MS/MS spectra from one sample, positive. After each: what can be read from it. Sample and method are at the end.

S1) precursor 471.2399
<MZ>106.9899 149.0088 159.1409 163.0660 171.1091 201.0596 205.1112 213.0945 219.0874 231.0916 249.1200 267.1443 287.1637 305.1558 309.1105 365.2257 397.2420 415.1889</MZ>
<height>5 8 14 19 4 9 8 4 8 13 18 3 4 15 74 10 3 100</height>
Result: Ion formula C27H35O7+; adduct and structure open. This scan alone may not settle the call. Retention time: 13.2 min.

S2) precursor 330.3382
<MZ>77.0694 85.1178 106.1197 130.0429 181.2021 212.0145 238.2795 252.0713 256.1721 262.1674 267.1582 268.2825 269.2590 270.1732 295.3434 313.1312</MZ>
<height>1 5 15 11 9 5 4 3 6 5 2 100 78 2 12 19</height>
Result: Ion formula C20H44NO2+; adduct and structure open. This scan alone may not settle the call. Much of the strong signal is not assigned to this ion. Retention time: 13.2 min.

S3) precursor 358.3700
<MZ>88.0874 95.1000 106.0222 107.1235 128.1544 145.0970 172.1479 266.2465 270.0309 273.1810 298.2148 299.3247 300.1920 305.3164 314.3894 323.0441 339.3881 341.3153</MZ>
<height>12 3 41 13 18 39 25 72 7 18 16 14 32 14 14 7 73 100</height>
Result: Best ion formula, uncertain: C22H48NO2+. Retention time: 13.3 min.

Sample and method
Species: Homo sapiens
Acquired on: LTQ Orbitrap Velos
Time: 48 h
Strain: HEK293T
Material: cells
Treatment: viral protein NSP1 plasmid
Title: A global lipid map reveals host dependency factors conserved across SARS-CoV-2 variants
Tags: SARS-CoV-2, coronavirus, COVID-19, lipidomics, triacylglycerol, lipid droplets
